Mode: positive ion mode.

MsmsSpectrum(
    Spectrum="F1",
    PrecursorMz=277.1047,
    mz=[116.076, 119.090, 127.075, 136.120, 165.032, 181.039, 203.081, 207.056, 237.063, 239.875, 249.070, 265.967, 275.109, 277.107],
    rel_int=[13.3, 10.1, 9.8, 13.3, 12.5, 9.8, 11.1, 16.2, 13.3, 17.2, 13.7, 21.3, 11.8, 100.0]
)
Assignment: Composition C10H22KO6+; not identified further. This ion alone may not settle the call. Retention time: 108 s.

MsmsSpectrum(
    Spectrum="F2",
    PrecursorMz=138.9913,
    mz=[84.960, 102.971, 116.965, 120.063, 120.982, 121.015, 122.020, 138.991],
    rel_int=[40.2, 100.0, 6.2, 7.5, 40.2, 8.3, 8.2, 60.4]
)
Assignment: Reads as calcium adduct ion (CaCH7O5+). Retention time: 91 s.

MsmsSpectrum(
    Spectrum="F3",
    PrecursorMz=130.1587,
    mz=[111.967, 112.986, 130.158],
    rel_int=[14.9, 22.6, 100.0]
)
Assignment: Best ion formula, uncertain: C8H20N+. A better scan would help confirm this. Retention time: 101 s.

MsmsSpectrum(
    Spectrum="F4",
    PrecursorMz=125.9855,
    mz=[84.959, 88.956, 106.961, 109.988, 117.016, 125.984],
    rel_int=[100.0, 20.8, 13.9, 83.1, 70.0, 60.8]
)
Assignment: Reads as inorganic or metal-containing ion. A better scan would help confirm this. Retention time: 96 s.

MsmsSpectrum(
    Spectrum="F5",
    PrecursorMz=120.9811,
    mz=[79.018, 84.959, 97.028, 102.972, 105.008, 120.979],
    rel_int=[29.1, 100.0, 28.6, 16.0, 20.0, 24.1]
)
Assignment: Reads as inorganic or metal-containing ion. A better scan would help confirm this. Retention time: 57 s.

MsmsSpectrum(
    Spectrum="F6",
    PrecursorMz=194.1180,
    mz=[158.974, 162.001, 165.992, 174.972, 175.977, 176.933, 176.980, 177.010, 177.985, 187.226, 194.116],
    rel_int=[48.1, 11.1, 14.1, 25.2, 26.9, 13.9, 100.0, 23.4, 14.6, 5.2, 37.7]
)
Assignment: Reads as inorganic or metal-containing ion. Retention time: 112 s.

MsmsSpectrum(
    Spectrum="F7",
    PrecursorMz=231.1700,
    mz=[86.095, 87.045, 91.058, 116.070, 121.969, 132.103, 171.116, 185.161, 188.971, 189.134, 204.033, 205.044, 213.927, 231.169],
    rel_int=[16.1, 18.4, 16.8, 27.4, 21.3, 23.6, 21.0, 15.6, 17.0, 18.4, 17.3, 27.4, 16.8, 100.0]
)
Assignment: Best ion formula, uncertain: C11H23N2O3+. A better scan would help confirm this. Retention time: 103 s.

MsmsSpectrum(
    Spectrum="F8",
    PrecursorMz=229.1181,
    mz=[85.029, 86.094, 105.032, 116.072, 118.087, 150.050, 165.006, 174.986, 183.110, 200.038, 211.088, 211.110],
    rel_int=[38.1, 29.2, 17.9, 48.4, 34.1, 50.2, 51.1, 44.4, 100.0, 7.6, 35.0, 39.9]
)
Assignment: Ion C10H17N2O4+, likely [M+H]+ of C10H16N2O4; structure open. Retention time: 87 s.

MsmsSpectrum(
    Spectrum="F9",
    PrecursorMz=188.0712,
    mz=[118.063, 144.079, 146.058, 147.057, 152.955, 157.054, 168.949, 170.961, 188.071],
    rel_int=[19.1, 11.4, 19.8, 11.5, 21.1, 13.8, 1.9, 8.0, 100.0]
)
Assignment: Composition C11H10NO2+; not identified further. Retention time: 67 s.

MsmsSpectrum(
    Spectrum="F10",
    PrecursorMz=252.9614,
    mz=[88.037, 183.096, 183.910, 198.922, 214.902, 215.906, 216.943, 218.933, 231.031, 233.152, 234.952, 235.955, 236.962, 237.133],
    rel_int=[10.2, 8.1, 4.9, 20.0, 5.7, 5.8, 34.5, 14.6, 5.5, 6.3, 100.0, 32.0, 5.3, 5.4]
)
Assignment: Reads as inorganic or metal-containing ion. Retention time: 84 s.

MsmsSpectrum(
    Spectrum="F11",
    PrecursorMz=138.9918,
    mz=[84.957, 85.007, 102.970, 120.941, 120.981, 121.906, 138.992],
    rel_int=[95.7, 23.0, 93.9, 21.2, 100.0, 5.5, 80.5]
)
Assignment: Reads as calcium adduct ion (CaCH7O5+). Retention time: 56 s.

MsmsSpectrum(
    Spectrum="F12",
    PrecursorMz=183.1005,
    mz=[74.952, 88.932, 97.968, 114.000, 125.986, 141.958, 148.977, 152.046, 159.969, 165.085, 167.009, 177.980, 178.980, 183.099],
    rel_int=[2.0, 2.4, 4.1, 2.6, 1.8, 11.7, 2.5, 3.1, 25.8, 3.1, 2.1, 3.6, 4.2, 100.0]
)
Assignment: Reads as inorganic or metal-containing ion. A better scan would help confirm this. Retention time: 76 s.

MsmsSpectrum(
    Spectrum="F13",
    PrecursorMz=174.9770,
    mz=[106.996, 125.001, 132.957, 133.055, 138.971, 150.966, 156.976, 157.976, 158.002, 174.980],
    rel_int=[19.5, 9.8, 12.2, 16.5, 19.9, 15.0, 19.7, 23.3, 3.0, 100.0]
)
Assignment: Reads as inorganic or metal-containing ion. A better scan would help confirm this. Retention time: 105 s.

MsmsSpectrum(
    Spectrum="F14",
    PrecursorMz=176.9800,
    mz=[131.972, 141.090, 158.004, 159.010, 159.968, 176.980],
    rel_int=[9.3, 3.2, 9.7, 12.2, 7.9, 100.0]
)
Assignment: Reads as inorganic or metal-containing ion. A better scan would help confirm this. Retention time: 71 s.

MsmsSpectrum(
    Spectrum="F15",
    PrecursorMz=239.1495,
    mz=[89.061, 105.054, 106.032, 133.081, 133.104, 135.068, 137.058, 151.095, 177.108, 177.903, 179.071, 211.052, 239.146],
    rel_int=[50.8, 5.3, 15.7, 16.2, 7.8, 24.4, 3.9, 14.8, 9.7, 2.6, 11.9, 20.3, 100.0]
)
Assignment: Composition C10H23O6+; not identified further. A better scan would help confirm this. Retention time: 83 s.

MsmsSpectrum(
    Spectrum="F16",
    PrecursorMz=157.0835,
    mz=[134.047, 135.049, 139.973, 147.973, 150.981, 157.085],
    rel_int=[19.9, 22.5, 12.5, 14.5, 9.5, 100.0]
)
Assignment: Best ion formula, uncertain: C6H14NaO3+. A better scan would help confirm this. Retention time: 88 s.

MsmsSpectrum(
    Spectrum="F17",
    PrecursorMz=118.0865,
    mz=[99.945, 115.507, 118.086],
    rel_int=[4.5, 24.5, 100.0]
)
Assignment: Best ion formula, uncertain: C5H12NO2+. A better scan would help confirm this. Retention time: 101 s.

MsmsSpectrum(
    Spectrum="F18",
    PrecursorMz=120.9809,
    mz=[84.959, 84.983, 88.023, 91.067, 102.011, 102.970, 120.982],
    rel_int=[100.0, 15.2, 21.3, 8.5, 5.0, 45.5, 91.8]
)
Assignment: Neutral losses: H2O to 102.970, 2 H2O to 84.959. Retention time: 90 s.

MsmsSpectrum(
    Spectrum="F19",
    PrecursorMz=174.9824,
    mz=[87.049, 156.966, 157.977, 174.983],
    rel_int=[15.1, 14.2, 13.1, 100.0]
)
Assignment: Reads as inorganic or metal-containing ion. A better scan would help confirm this. Retention time: 61 s.

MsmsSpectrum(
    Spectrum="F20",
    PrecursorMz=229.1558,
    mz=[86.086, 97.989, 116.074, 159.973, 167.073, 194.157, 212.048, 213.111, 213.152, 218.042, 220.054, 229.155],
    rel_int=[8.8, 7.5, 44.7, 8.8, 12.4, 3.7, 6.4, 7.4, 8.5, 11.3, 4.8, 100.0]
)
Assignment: Composition C11H21N2O3+; not identified further. A better scan would help confirm this. Retention time: 100 s.

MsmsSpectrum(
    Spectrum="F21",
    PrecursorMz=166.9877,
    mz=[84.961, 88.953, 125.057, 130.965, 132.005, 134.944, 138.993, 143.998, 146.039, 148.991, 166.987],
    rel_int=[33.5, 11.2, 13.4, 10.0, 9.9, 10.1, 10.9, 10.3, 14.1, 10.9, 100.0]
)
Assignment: Reads as inorganic or metal-containing ion. A better scan would help confirm this. Retention time: 65 s.

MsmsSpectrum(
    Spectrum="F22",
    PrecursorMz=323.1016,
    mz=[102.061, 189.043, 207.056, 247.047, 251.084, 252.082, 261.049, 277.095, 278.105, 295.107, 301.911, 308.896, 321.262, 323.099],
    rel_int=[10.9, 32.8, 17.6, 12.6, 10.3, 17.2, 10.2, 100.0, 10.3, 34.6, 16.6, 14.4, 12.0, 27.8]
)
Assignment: Ion C18H15N2O4+, likely [M+H]+ of C18H14N2O4; structure open. A better scan would help confirm this. Retention time: 94 s.
Assigned peaks: 323.099: precursor; 295.107: C17H15N2O3+ (CO lost); 277.095: C17H13N2O2+ (CH2O2 lost); 251.084: C15H11N2O2+ (C3H4O2 lost); 207.056: C13H7N2O+
Candidates for C18H14N2O4 [M+H]+, with the chance of each: CC(C(=O)O)N1C(=O)c2ccccc2N2C(=O)c3ccccc3C21 (in silico) (0.12); none of these (0.88)

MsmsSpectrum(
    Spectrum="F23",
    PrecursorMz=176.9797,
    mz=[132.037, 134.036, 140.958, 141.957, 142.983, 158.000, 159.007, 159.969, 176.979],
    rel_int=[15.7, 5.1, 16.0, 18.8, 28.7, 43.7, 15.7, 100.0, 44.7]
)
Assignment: Reads as inorganic or metal-containing ion. Retention time: 110 s.

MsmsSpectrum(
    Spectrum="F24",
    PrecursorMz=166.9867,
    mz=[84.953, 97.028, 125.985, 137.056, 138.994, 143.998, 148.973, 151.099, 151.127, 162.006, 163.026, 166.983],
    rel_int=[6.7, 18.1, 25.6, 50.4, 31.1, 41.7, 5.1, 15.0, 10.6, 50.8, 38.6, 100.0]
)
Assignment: Reads as inorganic or metal-containing ion. A better scan would help confirm this. Retention time: 114 s.

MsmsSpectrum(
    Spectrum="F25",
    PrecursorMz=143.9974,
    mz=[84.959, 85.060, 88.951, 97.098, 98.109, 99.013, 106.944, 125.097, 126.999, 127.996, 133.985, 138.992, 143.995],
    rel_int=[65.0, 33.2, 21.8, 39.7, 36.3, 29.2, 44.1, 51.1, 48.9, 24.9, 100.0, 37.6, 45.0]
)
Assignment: Reads as inorganic or metal-containing ion. A better scan would help confirm this. Retention time: 81 s.

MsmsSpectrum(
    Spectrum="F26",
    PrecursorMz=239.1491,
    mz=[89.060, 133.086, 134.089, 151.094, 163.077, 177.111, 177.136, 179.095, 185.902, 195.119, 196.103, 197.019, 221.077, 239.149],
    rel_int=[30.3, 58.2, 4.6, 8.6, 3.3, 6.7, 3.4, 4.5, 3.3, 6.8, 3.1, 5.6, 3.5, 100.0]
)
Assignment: Likely pentaethylene glycol, OCCOCCOCCOCCOCCO (C10H22O6, [M+H]+). Likely class: Organooxygen compounds. A better scan would help confirm this. Retention time: 104 s.
Assigned peaks: 239.149: precursor; 177.111: C8H17O4+ (piece *CCOCCOCCOCCO); 133.086: C6H13O3+ (piece *CCOCCOCCO); 89.060: C4H9O2+ (piece *CCOCCO)
Candidates for C10H22O6 [M+H]+, with the chance of each: pentaethylene glycol, OCCOCCOCCOCCOCCO (0.86); none of these (0.14)

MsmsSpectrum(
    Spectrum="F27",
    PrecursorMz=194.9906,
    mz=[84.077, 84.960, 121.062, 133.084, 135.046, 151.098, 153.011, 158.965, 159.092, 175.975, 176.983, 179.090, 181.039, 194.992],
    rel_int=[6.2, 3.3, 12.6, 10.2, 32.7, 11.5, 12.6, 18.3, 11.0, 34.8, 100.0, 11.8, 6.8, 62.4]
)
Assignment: Composition C6H4NaO6+; not identified further. A better scan would help confirm this. Retention time: 94 s.

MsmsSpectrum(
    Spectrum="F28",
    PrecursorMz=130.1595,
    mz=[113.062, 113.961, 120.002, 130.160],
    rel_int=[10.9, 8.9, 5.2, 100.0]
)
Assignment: Best ion formula, uncertain: C8H20N+. Retention time: 108 s.

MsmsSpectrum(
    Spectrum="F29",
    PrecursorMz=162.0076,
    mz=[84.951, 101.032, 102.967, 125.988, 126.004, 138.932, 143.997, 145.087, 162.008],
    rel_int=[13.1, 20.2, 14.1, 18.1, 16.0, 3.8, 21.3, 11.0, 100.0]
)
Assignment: Reads as inorganic or metal-containing ion. A better scan would help confirm this. Retention time: 106 s.

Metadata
Organism or sample type: Homo sapiens
Mass spectrometer: maXis
Study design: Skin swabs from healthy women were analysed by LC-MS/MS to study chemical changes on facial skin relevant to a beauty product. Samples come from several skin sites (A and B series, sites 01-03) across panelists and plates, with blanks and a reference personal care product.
Material: facial skin swab
Clinical group: healthy
Extract: ethanol-water 1:1
Method: C18 reverse phase, ESI positive, maXis
Title: Shiseido skin samples
Accession: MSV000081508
